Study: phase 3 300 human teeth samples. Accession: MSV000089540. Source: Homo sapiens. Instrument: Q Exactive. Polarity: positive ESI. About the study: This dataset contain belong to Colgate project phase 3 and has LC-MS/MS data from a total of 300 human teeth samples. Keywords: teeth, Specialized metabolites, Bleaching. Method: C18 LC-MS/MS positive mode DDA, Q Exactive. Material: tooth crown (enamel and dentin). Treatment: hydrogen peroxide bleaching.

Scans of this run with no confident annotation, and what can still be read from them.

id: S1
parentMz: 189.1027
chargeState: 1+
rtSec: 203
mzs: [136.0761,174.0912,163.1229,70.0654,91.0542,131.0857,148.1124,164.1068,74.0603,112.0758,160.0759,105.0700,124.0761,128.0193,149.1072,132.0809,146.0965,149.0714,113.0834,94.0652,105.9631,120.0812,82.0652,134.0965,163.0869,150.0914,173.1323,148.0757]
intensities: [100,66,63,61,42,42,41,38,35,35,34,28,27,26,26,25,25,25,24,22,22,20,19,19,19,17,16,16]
assignment: ["C8H10NO+ (C3H3N lost)",null,null,"C4H8N+","C7H7+ (C4H6N2O lost)","C10H11+ (CH2N2O lost)",null,null,"C3H8NO+","C6H10NO+ (C5H3N lost)","C10H10NO+ (CH3N lost)","C8H9+ (C3H4N2O lost)","C7H10NO+ (C4H3N lost)",null,null,"C9H10N+ (C2H3NO lost)","C10H12N+ (HNCO lost)","C8H9N2O+ (C3H4 lost)",null,"C6H8N+ (C5H5NO lost)",null,"C8H10N+ (C3H3NO lost)","C5H8N+","C9H12N+ (C2HNO lost)","C9H11N2O+ (C2H2 lost)","C9H12NO+ (C2HN lost)",null,"C9H10NO+ (C2H3N lost)"]
ID: Ion formula C11H13N2O+; adduct and structure open. This scan alone may not settle the call.

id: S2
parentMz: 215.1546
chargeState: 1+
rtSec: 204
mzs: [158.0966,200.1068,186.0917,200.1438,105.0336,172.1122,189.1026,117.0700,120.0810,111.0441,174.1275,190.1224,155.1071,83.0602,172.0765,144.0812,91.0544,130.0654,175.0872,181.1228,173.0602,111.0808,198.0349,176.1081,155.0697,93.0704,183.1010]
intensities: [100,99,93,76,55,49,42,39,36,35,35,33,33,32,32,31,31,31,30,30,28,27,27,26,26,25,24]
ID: Tentative composition C14H19N2+. Much of the strong signal is not assigned to this ion.

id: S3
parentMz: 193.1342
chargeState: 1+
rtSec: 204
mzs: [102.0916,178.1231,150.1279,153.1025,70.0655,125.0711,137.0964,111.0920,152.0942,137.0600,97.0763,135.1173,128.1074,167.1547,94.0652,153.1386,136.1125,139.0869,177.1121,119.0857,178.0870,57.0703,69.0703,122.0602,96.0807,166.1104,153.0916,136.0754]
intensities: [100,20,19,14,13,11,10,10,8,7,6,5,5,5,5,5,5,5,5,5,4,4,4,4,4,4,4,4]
assignment: ["C5H12NO+ (C6H5N lost)",null,"C10H16N+ (HNCO lost)","C8H13N2O+ (C3H4 lost)","C4H8N+","C6H9N2O+ (C5H8 lost)","C9H13O+ (C2H4N2 lost)","C6H11N2+ (C5H6O lost)",null,null,"C5H9N2+ (C6H8O lost)","C10H15+ (CH2N2O lost)","C7H14NO+ (C4H3N lost)",null,"C6H8N+ (C5H9NO lost)",null,"C9H14N+ (C2H3NO lost)","C7H11N2O+ (C4H6 lost)",null,"C9H11+ (C2H6N2O lost)",null,"C4H9+","C5H9+","C7H8NO+ (C4H9N lost)","C6H10N+ (C5H7NO lost)",null,null,null]
ID: Tentative composition C11H17N2O+.

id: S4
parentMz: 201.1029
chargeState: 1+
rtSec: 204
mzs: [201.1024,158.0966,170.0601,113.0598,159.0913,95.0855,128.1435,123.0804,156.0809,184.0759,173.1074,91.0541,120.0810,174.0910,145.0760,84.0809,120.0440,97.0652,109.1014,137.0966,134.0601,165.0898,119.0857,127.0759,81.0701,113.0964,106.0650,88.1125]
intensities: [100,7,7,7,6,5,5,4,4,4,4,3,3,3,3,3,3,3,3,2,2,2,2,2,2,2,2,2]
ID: Mass differences fit CH5N to 170.0601, C2H2O to 159.0913, HNCO to 158.0966, CH3NO to 156.0809. By mass alone: 173.1074 C11H13N2+, 158.0966 C11H12N+, 156.0809 C11H10N+, 145.0760 C9H9N2+, 137.0966 C9H13O+, 123.0804 C8H11O+, 120.0810 C8H10N+, 119.0857 C9H11+, 113.0964 C7H13O+, 109.1014 C8H13+, 106.0650 C7H8N+, 97.0652 C6H9O+, 95.0855 C7H11+, 91.0541 C7H7+, 81.0701 C6H9+. Possible markers: 120.0810 (phenylalanine immonium), 91.0541 (benzyl or tropylium).

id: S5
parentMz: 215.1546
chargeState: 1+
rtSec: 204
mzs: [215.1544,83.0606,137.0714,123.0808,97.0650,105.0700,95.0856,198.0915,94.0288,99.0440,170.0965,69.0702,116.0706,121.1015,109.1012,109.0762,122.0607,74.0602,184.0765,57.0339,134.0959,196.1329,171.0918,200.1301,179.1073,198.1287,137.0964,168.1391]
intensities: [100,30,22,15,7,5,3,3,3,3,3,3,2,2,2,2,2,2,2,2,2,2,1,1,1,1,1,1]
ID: Tentative composition C14H19N2+. This spectrum alone may not be enough to confirm it.

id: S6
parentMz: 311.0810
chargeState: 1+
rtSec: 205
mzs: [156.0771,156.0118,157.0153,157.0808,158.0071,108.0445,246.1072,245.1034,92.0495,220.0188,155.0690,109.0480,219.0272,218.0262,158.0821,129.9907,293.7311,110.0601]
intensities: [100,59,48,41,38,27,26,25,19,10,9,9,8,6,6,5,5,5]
assignment: ["C6H10N3O2+ (piece *Nc1cc(OC)nc(OC)n1)","C6H6NO2S+ (piece *S(=O)(=O)c1ccc(N)cc1)",null,null,null,"C6H6NO+",null,"C12H13N4O2+ (H2O2S lost)","C6H6N+ (piece *c1ccc(N)cc1)","C9H6N3O2S+ (C3H9NO2 lost)",null,null,null,null,null,null,null,"C6H8NO+"]
ID: [M+H]+ of C12H14N4O4S, probably Sulfadimethoxine, COc1cc(NS(=O)(=O)c2ccc(N)cc2)nc(OC)n1. Class: Benzene and substituted derivatives.
Chance of each structure for C12H14N4O4S [M+H]+: Sulfadimethoxine, COc1cc(NS(=O)(=O)c2ccc(N)cc2)nc(OC)n1 77%; sulphamoprine, COc1cc(OC)nc(NS(=O)(=O)c2ccc(N)cc2)n1 9%; Sulfadoxine, COc1ncnc(NS(=O)(=O)c2ccc(N)cc2)c1OC 5%; other 9%

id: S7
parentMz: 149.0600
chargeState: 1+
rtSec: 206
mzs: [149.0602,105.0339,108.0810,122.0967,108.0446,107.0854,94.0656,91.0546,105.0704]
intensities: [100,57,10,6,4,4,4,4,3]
assignment: ["precursor","C7H5O+ (C2H4O lost)",null,null,null,null,null,"C7H7+ (C2H2O2 lost)","C8H9+ (CO2 lost)"]
ID: [M+H]+ of C9H8O2; best candidate, uncertain: Cinnamic acid, O=C(O)C=Cc1ccccc1.
Chance of each structure for C9H8O2 [M+H]+: Cinnamic acid, O=C(O)C=Cc1ccccc1 56%; Vinyl benzoate, C=COC(=O)c1ccccc1 14%; other 30%

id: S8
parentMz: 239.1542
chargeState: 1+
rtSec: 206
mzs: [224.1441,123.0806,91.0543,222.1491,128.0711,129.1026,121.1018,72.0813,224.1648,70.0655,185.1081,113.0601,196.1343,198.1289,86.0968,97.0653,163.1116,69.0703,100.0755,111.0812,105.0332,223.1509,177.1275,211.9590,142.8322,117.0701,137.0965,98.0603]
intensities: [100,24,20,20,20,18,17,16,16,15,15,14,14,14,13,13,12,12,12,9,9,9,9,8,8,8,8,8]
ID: By mass alone: 121.1018 C9H13+, 117.0701 C9H9+, 91.0543 C7H7+, 86.0968 C5H12N+, 72.0813 C4H10N+, 70.0655 C4H8N+, 69.0703 C5H9+. Possible markers: 91.0543 (benzyl or tropylium), 70.0655 (proline immonium). Formula candidates: C16H19N2+ 0.20.

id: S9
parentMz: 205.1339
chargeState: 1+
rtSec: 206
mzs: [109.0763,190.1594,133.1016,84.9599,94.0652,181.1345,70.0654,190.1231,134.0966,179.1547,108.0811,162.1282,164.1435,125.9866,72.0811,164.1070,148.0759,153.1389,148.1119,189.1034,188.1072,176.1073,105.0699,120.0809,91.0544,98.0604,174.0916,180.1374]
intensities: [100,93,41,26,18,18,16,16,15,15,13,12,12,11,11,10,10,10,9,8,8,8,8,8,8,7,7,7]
assignment: ["C6H9N2+ (C6H8O lost)",null,"C10H13+ (C2H4N2O lost)",null,"C6H8N+",null,"C4H8N+",null,"C9H12N+ (C3H5NO lost)",null,"C7H10N+ (C5H7NO lost)","C11H16N+ (HNCO lost)",null,null,"C4H10N+","C10H14NO+ (C2H3N lost)","C9H10NO+ (C3H7N lost)",null,"C10H14N+ (C2H3NO lost)","C11H13N2O+ (CH4 lost)","C12H14NO+ (NH3 lost)","C11H14NO+ (CH3N lost)","C8H9+","C8H10N+ (C4H7NO lost)","C7H7+","C5H8NO+","C11H12NO+ (CH5N lost)",null]
ID: Tentative composition C12H17N2O+. This scan alone may not settle the call.

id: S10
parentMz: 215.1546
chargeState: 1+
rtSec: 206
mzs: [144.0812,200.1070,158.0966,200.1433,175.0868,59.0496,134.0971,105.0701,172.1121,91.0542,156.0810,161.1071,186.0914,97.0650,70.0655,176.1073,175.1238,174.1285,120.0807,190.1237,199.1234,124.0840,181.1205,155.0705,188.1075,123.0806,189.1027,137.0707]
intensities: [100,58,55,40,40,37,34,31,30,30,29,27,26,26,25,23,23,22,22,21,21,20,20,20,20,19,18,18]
assignment: ["C10H10N+ (C4H9N lost)",null,"C11H12N+ (C3H7N lost)",null,null,null,"C9H12N+ (C5H7N lost)","C8H9+","C12H14N+ (C2H5N lost)","C7H7+","C11H10N+ (C3H9N lost)","C10H13N2+ (C4H6 lost)",null,null,"C4H8N+",null,"C11H15N2+ (C3H4 lost)","C12H16N+ (C2H3N lost)","C8H10N+ (C6H9N lost)",null,"C13H15N2+ (CH4 lost)",null,null,null,null,null,null,null]
ID: Tentative composition C14H19N2+.

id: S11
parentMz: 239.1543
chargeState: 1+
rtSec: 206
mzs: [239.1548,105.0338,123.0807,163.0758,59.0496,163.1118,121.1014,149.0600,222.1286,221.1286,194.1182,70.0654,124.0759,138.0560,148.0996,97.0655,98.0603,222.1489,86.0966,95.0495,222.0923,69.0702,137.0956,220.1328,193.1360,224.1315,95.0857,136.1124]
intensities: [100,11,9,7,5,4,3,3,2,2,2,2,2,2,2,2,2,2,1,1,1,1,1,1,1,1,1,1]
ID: Mass differences fit NH3 to 222.1286. By mass alone: 95.0857 C7H11+, 86.0966 C5H12N+, 59.0496 C3H7O+.

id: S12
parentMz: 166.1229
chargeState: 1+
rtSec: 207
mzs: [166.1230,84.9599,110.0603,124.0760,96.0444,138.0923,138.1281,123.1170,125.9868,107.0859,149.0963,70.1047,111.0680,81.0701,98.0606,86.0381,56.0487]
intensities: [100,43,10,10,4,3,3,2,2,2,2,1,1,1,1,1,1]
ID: Tentative composition C10H16NO+.

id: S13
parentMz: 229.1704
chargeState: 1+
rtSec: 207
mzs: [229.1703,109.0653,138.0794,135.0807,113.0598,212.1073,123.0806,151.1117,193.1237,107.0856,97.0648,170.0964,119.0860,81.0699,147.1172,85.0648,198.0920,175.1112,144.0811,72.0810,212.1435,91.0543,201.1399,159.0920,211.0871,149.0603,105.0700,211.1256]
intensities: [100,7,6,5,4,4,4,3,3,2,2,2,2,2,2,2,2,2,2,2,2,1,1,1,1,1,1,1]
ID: Mass differences fit NH3 to 212.1435, C2H4 to 201.1399, C3H9N to 170.0964. By mass alone: 170.0964 C12H12N+, 159.0920 C10H11N2+, 147.1172 C11H15+, 144.0811 C10H10N+, 119.0860 C9H11+, 107.0856 C8H11+, 105.0700 C8H9+, 91.0543 C7H7+, 81.0699 C6H9+, 72.0810 C4H10N+. Possible markers: 159.0920 (tryptophan immonium), 91.0543 (benzyl or tropylium).

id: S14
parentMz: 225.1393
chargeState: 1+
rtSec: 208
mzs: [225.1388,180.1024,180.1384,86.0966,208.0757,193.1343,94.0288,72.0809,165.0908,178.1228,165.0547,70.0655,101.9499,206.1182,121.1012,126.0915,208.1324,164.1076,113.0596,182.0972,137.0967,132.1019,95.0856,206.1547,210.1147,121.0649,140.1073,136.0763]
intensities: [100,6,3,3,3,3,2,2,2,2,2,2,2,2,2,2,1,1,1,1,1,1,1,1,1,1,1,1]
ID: By mass alone: 132.1019 C6H14NO2+, 121.1012 C9H13+, 95.0856 C7H11+, 86.0966 C5H12N+, 72.0809 C4H10N+. Possible markers: 86.0966 (leucine or isoleucine immonium).

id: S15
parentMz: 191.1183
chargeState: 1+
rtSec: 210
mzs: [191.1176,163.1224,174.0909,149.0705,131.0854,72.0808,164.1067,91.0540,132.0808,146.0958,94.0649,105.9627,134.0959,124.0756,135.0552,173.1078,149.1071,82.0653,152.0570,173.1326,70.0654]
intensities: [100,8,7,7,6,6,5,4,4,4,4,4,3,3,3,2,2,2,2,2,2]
assignment: ["precursor","C10H15N2+ (CO lost)","C11H12NO+ (NH3 lost)","C8H9N2O+ (C3H6 lost)","C10H11+ (CH4N2O lost)","C4H10N+","C10H14NO+ (HCN lost)","C7H7+","C9H10N+ (C2H5NO lost)","C10H12N+ (CH3NO lost)","C6H8N+ (C5H7NO lost)",null,"C9H12N+ (C2H3NO lost)","C7H10NO+ (C4H5N lost)","C7H7N2O+ (C4H8 lost)","C11H13N2+ (H2O lost)","C9H13N2+ (C2H2O lost)","C5H8N+",null,null,"C4H8N+"]
ID: Ion C11H15N2O+, likely [M+H]+ of C11H14N2O; structure open.
Chance of each structure for C11H14N2O [M+H]+: 6-[(Z)-but-2-enylidene]-5-prop-2-enylidenepiperazin-2-one, C=CC=C1NCC(=O)NC1=CC=CC 17%; CC(C)=C1NC(=O)C(C#N)=C1C(C)C 3%; other 80%

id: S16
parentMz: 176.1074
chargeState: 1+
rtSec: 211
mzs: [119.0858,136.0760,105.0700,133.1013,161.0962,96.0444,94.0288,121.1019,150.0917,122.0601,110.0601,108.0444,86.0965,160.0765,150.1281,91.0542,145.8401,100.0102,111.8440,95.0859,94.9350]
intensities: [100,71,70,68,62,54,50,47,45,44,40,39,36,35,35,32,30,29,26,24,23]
assignment: ["C9H11+ (C2H3NO lost)","C8H10NO+ (C3H4 lost)","C8H9+ (C3H5NO lost)","C10H13+ (HNCO lost)",null,"C5H6NO+ (C6H8 lost)","C5H4NO+ (C6H10 lost)","C9H13+ (C2HNO lost)","C9H12NO+ (C2H2 lost)","C7H8NO+ (C4H6 lost)","C6H8NO+ (C5H6 lost)","C6H6NO+ (C5H8 lost)",null,"C10H10NO+ (CH4 lost)",null,"C7H7+ (C4H7NO lost)",null,null,null,"C7H11+ (C4H3NO lost)",null]
ID: Tentative composition C11H14NO+.

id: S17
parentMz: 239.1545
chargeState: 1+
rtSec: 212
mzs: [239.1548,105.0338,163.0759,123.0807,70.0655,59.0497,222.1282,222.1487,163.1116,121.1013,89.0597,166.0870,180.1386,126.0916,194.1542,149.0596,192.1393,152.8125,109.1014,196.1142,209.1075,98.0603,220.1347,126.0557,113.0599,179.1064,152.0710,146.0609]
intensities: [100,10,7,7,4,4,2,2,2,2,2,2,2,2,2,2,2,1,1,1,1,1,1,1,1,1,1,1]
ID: Mass differences fit NH3 to 222.1282. By mass alone: 121.1013 C9H13+, 109.1014 C8H13+, 59.0497 C3H7O+.

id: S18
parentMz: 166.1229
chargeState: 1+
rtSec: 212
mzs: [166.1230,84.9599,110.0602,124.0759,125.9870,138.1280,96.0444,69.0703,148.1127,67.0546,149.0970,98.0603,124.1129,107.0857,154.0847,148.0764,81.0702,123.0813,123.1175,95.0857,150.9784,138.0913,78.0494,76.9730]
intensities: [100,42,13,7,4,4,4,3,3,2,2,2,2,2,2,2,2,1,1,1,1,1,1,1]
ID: Tentative composition C10H16NO+.

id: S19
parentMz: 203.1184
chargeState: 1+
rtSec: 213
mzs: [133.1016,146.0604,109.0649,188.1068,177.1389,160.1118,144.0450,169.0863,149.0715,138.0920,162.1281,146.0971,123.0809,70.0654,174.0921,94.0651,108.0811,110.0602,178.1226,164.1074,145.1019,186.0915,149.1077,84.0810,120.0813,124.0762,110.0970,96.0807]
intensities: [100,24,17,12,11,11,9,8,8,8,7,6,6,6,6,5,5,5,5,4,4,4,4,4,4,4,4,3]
assignment: ["C10H13+ (C2H2N2O lost)","C9H8NO+ (C3H7N lost)","C7H9O+ (C5H6N2 lost)",null,null,"C11H14N+ (HNCO lost)","C9H6NO+ (C3H9N lost)",null,"C8H9N2O+ (C4H6 lost)","C8H12NO+ (C4H3N lost)",null,"C10H12N+ (C2H3NO lost)","C8H11O+ (C4H4N2 lost)","C4H8N+","C11H12NO+ (CH3N lost)","C6H8N+","C7H10N+ (C5H5NO lost)","C6H8NO+ (C6H7N lost)",null,"C10H14NO+ (C2HN lost)","C11H13+ (CH2N2O lost)",null,null,null,null,null,null,null]
ID: Tentative composition C12H15N2O+. This scan alone may not settle the call.
